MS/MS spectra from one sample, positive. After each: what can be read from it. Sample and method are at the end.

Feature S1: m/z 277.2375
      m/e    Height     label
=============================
  85.1019      1486 C6H13+ loss of C9H20O4
  89.0603     10000
  93.0705       566 C7H9+ loss of C8H24O4
  95.0860       640 C7H11+ loss of C8H22O4
 119.0859       826 C9H11+ loss of C6H22O4
 133.0863      2194
 133.1013       627 C10H13+ loss of C5H20O4
 143.0858       549
 147.0440       611
 147.1167       560 C11H15+ loss of C4H18O4
 151.0967      2881 C6H15O4+ loss of C9H18
 157.1011      1099
 159.1170       765
 161.0958       842
 165.0551       764
 171.1175       815
 175.1130       565
 185.1321       682
 189.0737       710
 189.1276       771
 199.1486       597
 203.1071       919
 203.1434       849
 217.1222      1442
 217.1586      1376
 245.1177      1007
 245.1540      1646
 259.1705       706
ID: [M+H]+ of C15H32O4; a weak lead is 2-[2-(2-nonoxyethoxy)ethoxy]ethanol, CCCCCCCCCOCCOCCOCCO or something close to it. Observed at 601 s.
Chance of each structure for C15H32O4 [M+H]+: 2-[2-(2-nonoxyethoxy)ethoxy]ethanol, CCCCCCCCCOCCOCCOCCO, p=25%; something else, p=75%

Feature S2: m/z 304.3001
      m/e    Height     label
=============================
  91.0548      4812   C7H7+
 212.2374      2798 C14H30N+ loss of C7H8
 304.3000     10000 C21H38N+ (precursor)
ID: Benzododecinium, CCCCCCCCCCCC[N+](C)(C)Cc1ccccc1 or a close isomer (C21H38N, [M]+). Likely class: Benzene and substituted derivatives. Observed at 602 s.
Chance of each structure for C21H38N [M]+: Benzododecinium, CCCCCCCCCCCC[N+](C)(C)Cc1ccccc1, p=97%; something else, p=3%

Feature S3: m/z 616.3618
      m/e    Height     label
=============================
  81.0707      1078   C6H9+
  85.0656       919  C5H9O+
  93.0705      1477   C7H9+
  95.0497      1012  C6H7O+
  95.0860      1877  C7H11+
 105.0704      1262   C8H9+
 107.0862      1793  C8H11+
 109.0654      1113  C7H9O+
 109.1016      1249  C8H13+
 110.0967      1052 C7H12N+
 119.0859      1625  C9H11+
 123.0808       959 C8H11O+
 131.0856       959 C10H11+
 133.1014      1614 C10H13+
 135.1172       863 C10H15+
 143.0858      1030 C11H11+
 145.1015      1179 C11H13+
 147.1171      1177 C11H15+
 157.1012      1013 C12H13+
 159.1167       837 C12H15+
 161.0964       923 C11H13O+
 184.0739      1597 C5H15NO4P+
 294.2075      1118 C17H28NO3+
 427.3053      1277 C24H43O6+ loss of C7H12NO3P
 482.3652      1009
 500.3752      3064
 518.3853      8672 C31H52NO5+ loss of H3PO4
 616.3646     10000 C31H55NO9P+ (precursor)
ID: Best ion formula, uncertain: C31H55NO9P+. This ion alone may not settle the call. Observed at 603 s.

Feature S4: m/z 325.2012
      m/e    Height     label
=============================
 111.0444       546 C6H7O2+
 153.0547       828 C8H9O3+ loss of C10H20O2
 181.0496       478 C9H9O4+ loss of C9H20O
 191.1067       551 C12H15O2+ loss of C6H14O3
 209.1173     10000 C12H17O3+ loss of C6H12O2
 237.1122      9312 C13H17O4+ loss of C5H12O
 269.1383      1884 C14H21O5+ loss of C4H8
 293.1751       765 C17H25O4+ loss of CH4O
 325.2029       403 C18H29O5+ (precursor)
ID: Likely formula C18H28O5 ([M+H]+, ion C18H29O5+). Observed at 605 s.

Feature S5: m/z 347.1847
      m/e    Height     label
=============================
  81.0705      1665   C6H9+
  83.0498      1349  C5H7O+
  95.0863      1642  C7H11+
 109.1016      7681  C8H13+
 119.0857      1417  C9H11+
 133.1015      1581 C10H13+
 145.1013      1975 C11H13+
 157.1015      1553 C12H13+ loss of C8H14O5
 159.1165      1414 C12H15+ loss of C8H12O5
 161.0959      1617 C11H13O+ loss of C9H14O4
 171.1171      1482 C13H15+ loss of C7H12O5
 185.0963      1346 C13H13O+ loss of C7H14O4
 187.1117      1467 C13H15O+ loss of C7H12O4
 189.0910      1436 C12H13O2+ loss of C8H14O3
 195.1170      1379 C15H15+ loss of C5H12O5
 199.1118      1334 C14H15O+ loss of C6H12O4
 209.1331      1808 C16H17+ loss of C4H10O5
 213.1276      1659 C15H17O+ loss of C5H10O4
 227.1435      1581 C16H19O+ loss of C4H8O4
 255.1386      1835 C17H19O2+ loss of C3H8O3
 269.1557      1709 C18H21O2+ loss of C2H6O3
 287.1659      2256 C18H23O3+ loss of C2H4O2
 297.1869      1880
 315.1605      2507 C19H23O4+ loss of CH4O
 315.1978      2292
 319.0514      2394
 329.2135      1732
 347.1856     10000 C20H27O5+ (precursor)
ID: Ion formula C20H27O5+; adduct and structure open. This scan alone may not settle the call. Observed at 605 s.

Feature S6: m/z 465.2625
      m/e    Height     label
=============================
  79.0549       912   C6H7+
  81.0705      2351   C6H9+
  83.0862      1252  C6H11+
  93.0705      1832   C7H9+
  95.0498      1252  C6H7O+
  95.0861      2483  C7H11+
  97.1017       830  C7H13+
  98.9847      1388  H4O4P+
 105.0705       781   C8H9+
 107.0860      1699  C8H11+
 109.1017      1098  C8H13+
 119.0859      1376  C9H11+
 121.1015      2329  C9H13+
 123.0808       845 C8H11O+
 123.1174       862  C9H15+
 133.1014      1231 C10H13+
 135.0809       816 C9H11O+
 135.1171      1102 C10H15+
 145.1017       908 C11H13+
 155.0106      5132 C3H8O5P+
 157.1015       923 C12H13+
 159.1173       819 C12H15+
 161.0965       751 C11H13O+
 183.1175       755 C14H15+
 237.2211      1040
 311.2582     10000 C19H35O3+ loss of C3H7O5P
 429.2271       773
 447.2520      1268 C22H40O7P+ loss of H2O
ID: Best ion formula, uncertain: C22H42O8P+. This scan alone may not settle the call. Observed at 606 s.

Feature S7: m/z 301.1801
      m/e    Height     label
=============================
  81.0706      1880   C6H9+
  95.0861      3057  C7H11+
 107.0860      2512 C8H11+ loss of C11H14O3
 109.1013      1897 C8H13+ loss of C11H12O3
 119.0857      1990 C9H11+ loss of C10H14O3
 121.1017      1847 C9H13+ loss of C10H12O3
 125.0602      2207 C7H9O2+ loss of C12H16O
 133.1012      2125 C10H13+ loss of C9H12O3
 135.0807      2488 C9H11O+ loss of C10H14O2
 145.1013      2130 C11H13+ loss of C8H12O3
 153.0548      2245 C8H9O3+ loss of C11H16
 157.1015      2234 C12H13+ loss of C7H12O3
 159.1171      2054 C12H15+ loss of C7H10O3
 161.0961      2267 C11H13O+ loss of C8H12O2
 171.1169      2725 C13H15+ loss of C6H10O3
 185.1324      1841 C14H17+ loss of C5H8O3
 199.1123      3030 C14H15O+ loss of C5H10O2
 199.1481      1753 C15H19+ loss of C4H6O3
 213.1281      1936 C15H17O+ loss of C4H8O2
 217.1224      2058 C14H17O2+ loss of C5H8O
 227.1435      2649 C16H19O+ loss of C3H6O2
 241.1226      4143 C16H17O2+ loss of C3H8O
 241.1587      4326 C17H21O+ loss of C2H4O2
 269.1189      1776
 269.1542      3013 C18H21O2+ loss of CH4O
 283.1702      3257 C19H23O2+ loss of H2O
 283.2058      2235
 301.1803     10000 C19H25O3+ (precursor)
ID: Ion formula C19H25O3+; adduct and structure open. This scan alone may not settle the call. Observed at 606 s.

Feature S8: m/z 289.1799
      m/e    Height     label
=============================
  95.0861      1075 C7H11+ loss of C11H14O3
 107.0859      1388 C8H11+ loss of C10H14O3
 109.0651      1118 C7H9O+ loss of C11H16O2
 109.1016       857 C8H13+ loss of C10H12O3
 119.0858       972 C9H11+ loss of C9H14O3
 121.1016      1052 C9H13+ loss of C9H12O3
 133.1015       988 C10H13+ loss of C8H12O3
 135.0806      1307 C9H11O+ loss of C9H14O2
 145.1013      1222 C11H13+ loss of C7H12O3
 149.0965       772 C10H13O+ loss of C8H12O2
 159.1168       944 C12H15+ loss of C6H10O3
 171.1167      1067 C13H15+ loss of C5H10O3
 173.0966      1138
 173.1323       967 C13H17+ loss of C5H8O3
 185.1327       804 C14H17+ loss of C4H8O3
 187.1122      1146 C13H15O+ loss of C5H10O2
 187.1486       835 C14H19+ loss of C4H6O3
 201.1275      1300 C14H17O+ loss of C4H8O2
 211.1480       982 C16H19+ loss of C2H6O3
 213.1273      1003 C15H17O+ loss of C3H8O2
 215.1071      1327 C14H15O2+ loss of C4H10O
 215.1434       892 C15H19O+ loss of C3H6O2
 229.1228      1962 C15H17O2+ loss of C3H8O
 229.1584      2720
 257.1168       862
 257.1536      1346 C17H21O2+ loss of CH4O
 271.1706      2251 C18H23O2+ loss of H2O
 289.1812     10000 C18H25O3+ (precursor)
ID: Ion formula C18H25O3+; adduct and structure open. Observed at 607 s.

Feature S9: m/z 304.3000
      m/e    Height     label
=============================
  91.0548      4485   C7H7+
 212.2374      2720 C14H30N+ loss of C7H8
 244.1407       227
 255.1019       644
 255.1382       213
 286.1511       197
 286.1875       238
 287.1994       185
 304.3000     10000 C21H38N+ (precursor)
ID: Ion formula C21H38N+; adduct and structure open. Likely class: Benzene and substituted derivatives. This scan alone may not settle the call. Observed at 608 s.

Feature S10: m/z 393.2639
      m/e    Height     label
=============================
  81.0706      1763   C6H9+
  93.0705      1718   C7H9+
  95.0862      1821  C7H11+
  97.0654      1536  C6H9O+
 105.0706      1343   C8H9+
 107.0863      2034  C8H11+
 109.0654      1525  C7H9O+
 109.1016      4580  C8H13+
 119.0859      1835  C9H11+
 121.1018      1910  C9H13+
 123.0808      1366 C8H11O+
 133.1011      1521 C10H13+
 137.0963     10000 C9H13O+
 145.1013      1714 C11H13+
 149.0958      1359 C10H13O+
 153.0913      4924 C9H13O2+
 157.1015      1440 C12H13+
 159.1172      1470 C12H15+
 171.1167      1543 C13H15+
 183.1384      2764 C11H19O2+
 187.1126      1342 C13H15O+
 193.1231      2023 C12H17O2+
 211.1337      2168 C12H19O3+ loss of C11H18O2
 283.1698      1615
 301.1814      1499
 315.1956      1582 C20H27O3+ loss of C3H10O2
 343.1927      1891
 361.2045      1370
ID: Likely formula C23H36O5 ([M+H]+, ion C23H37O5+). This scan alone may not settle the call. Observed at 610 s.
Chance of each structure for C23H36O5 [M+H]+: CC1=C2C(O)C(=O)C3(C)C(C)CC4OCC4(C)C3C(C)C(O)(CC1O)C2(C)C, p=6%; CC1=C2C(C)C(=O)C3(C)C(O)CC4OCC4(C)C3C(C)C(O)(CC1O)C2(C)C, p=4%; something else, p=90%

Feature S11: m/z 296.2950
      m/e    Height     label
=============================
  81.0704       985   C6H9+
  83.0496       380  C5H7O+
  95.0862      1141  C7H11+
  97.0654       319 C6H9O+ loss of C13H29N
  97.1016       553 C7H13+ loss of C12H25NO
 105.0702       321 C8H9+ loss of C11H29NO
 107.0860       485 C8H11+ loss of C11H27NO
 109.1016      1071 C8H13+ loss of C11H25NO
 119.0861       360 C9H11+ loss of C10H27NO
 121.1014       677 C9H13+ loss of C10H25NO
 123.0811       353 C8H11O+ loss of C11H27N
 123.1168       425 C9H15+ loss of C10H23NO
 133.1012       492 C10H13+ loss of C9H25NO
 135.1171       471 C10H15+ loss of C9H23NO
 143.0856       313
 159.1167       406
 161.1329       398 C12H17+ loss of C7H21NO
 162.1366       313
 187.1121       325
 187.1481       357
 215.1072       411
 219.1376       541
 224.1436       307
 247.1319       534
 279.1606       560
 279.1955       648
 279.2320       815
 296.2949     10000 C19H38NO+ (precursor)
ID: Best ion formula, uncertain: C19H38NO+. Observed at 611 s.

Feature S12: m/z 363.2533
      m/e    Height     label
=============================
  81.0705      3352   C6H9+
  93.0705      3567   C7H9+
  95.0860      3743  C7H11+
 105.0705      3757   C8H9+
 107.0860      4939  C8H11+
 109.1015      3438  C8H13+
 119.0857      3892  C9H11+
 127.1120      9414 C8H15O+
 133.1015      5161 C10H13+
 145.1014      3389 C11H13+
 147.1168      5728 C11H15+
 155.1069      6123 C9H15O2+
 157.1013      3303 C12H13+
 159.1170      3530 C12H15+
 171.1170      4102 C13H15+ loss of C9H20O4
 173.1329      4048 C13H17+ loss of C9H18O4
 175.1120      5693 C12H15O+ loss of C10H20O3
 187.1121      2949 C13H15O+ loss of C9H20O3
 211.1123      3176
 225.1283      3911
 225.1632      3264
 253.1588     10000
 271.1695      5083
 272.1725      2942
 277.1806      5947 C17H25O3+ loss of C5H10O
 285.1852      3127 C19H25O2+ loss of C3H10O2
 289.1344      3206
 331.1905      4749
ID: Likely formula C22H34O4 ([M+H]+, ion C22H35O4+). Observed at 615 s.

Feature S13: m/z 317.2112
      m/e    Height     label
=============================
  81.0707      1083   C6H9+
  95.0862      1617  C7H11+
 107.0860      1235  C8H11+
 109.1017      1736  C8H13+
 119.0858      1489 C9H11+ loss of C11H18O3
 133.1012      1699 C10H13+ loss of C10H16O3
 145.1015      1456 C11H13+ loss of C9H16O3
 147.1169      1198 C11H15+ loss of C9H14O3
 149.0961      1057 C10H13O+ loss of C10H16O2
 157.1011      1152 C12H13+ loss of C8H16O3
 159.1168      2162 C12H15+ loss of C8H14O3
 169.1029      1465
 170.1086      1158
 175.1125      1083 C12H15O+ loss of C8H14O2
 183.1169      1454 C14H15+ loss of C6H14O3
 187.1119      1066 C13H15O+ loss of C7H14O2
 197.1325      2041 C15H17+ loss of C5H12O3
 211.1481      1166 C16H19+ loss of C4H10O3
 215.1436      1498 C15H19O+ loss of C5H10O2
 225.1281      1426
 239.1428      1249
 243.1385      1580 C16H19O2+ loss of C4H10O
 257.1534      3167
 271.2063      2627 C19H27O+ loss of CH2O2
 285.1477      4255
 285.1851      2058 C19H25O2+ loss of CH4O
 299.2013      2292 C20H27O2+ loss of H2O
 317.2119     10000 C20H29O3+ (precursor)
ID: Ion formula C20H29O3+; adduct and structure open. Observed at 615 s.

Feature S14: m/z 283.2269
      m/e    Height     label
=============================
  81.0706      3351   C6H9+
  93.0706      2210 C7H9+ loss of C10H22O3
  95.0862      4258 C7H11+ loss of C10H20O3
 107.0860      3190 C8H11+ loss of C9H20O3
 109.0653      1759 C7H9O+ loss of C10H22O2
 109.1015      2901 C8H13+ loss of C9H18O3
 119.0859      1879 C9H11+ loss of C8H20O3
 121.1016      2917 C9H13+ loss of C8H18O3
 123.0807      1752 C8H11O+ loss of C9H20O2
 123.1172      1726 C9H15+ loss of C8H16O3
 131.0855      1984 C10H11+ loss of C7H20O3
 133.1015      1714 C10H13+ loss of C7H18O3
 135.1171      2402 C10H15+ loss of C7H16O3
 145.1017      2075 C11H13+ loss of C6H18O3
 159.1172      2046
 181.0859      1919
 181.1015      2229
 183.1174      2032
 195.1175      2810
 208.1246      1979
 223.1138      4013
 223.1484      7092
 227.1074     10000
 237.1647      3438
 247.2058      1710 C17H27O+ loss of 2 H2O
 251.1430      2008
 265.1604      2283
 265.2168      5612 C17H29O2+ loss of H2O
ID: Ion formula C17H31O3+; adduct and structure open. Observed at 619 s.

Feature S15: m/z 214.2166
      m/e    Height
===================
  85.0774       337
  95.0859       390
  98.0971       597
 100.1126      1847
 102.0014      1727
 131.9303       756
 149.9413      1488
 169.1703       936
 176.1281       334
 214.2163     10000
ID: Best ion formula, uncertain: C13H28NO+. Observed at 619 s.

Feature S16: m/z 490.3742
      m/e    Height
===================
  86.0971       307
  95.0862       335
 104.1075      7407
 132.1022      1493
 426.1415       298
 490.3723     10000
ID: Small ions: 132.1022 C6H14NO2+, 104.1075 C5H14NO+. Tentative formulas, best first: C26H52NO7+ (score 0.80, explains 95%). Observed at 619 s.

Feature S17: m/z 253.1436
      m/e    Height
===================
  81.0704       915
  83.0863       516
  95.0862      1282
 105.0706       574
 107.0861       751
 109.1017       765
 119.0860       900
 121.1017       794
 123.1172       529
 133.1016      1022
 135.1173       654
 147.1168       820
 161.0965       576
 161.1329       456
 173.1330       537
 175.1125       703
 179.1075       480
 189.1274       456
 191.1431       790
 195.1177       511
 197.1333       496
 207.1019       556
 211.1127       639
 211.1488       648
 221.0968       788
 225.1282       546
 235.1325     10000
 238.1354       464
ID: Likely formula C14H20O4 ([M+H]+, ion C14H21O4+). Observed at 620 s.

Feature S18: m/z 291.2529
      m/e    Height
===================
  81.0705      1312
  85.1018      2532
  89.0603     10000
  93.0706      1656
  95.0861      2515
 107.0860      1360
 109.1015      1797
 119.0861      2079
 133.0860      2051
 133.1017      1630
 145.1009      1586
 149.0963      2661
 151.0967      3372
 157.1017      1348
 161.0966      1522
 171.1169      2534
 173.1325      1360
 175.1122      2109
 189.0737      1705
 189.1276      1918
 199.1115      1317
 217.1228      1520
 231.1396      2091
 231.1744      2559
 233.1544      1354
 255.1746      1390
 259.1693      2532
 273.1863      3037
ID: [M+H]+ of C16H34O4; a weak lead is 2-[2-(2-decoxyethoxy)ethoxy]ethanol, CCCCCCCCCCOCCOCCOCCO or something close to it. Observed at 622 s.

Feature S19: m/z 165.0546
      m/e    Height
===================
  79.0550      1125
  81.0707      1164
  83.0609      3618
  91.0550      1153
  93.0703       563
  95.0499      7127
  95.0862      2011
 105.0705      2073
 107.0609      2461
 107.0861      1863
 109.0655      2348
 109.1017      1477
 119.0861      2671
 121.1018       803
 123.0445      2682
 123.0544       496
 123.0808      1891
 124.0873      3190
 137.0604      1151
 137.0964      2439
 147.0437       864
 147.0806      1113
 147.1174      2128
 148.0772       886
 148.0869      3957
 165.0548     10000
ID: Ion formula C9H9O3+; adduct and structure open. Observed at 622 s.

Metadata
Source given for the study: environmental samples
Mass spectrometer: Q Exactive
Preparation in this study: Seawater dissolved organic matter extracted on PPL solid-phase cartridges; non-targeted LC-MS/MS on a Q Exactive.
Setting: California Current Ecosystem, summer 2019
Extract: PPL solid-phase extraction
Material: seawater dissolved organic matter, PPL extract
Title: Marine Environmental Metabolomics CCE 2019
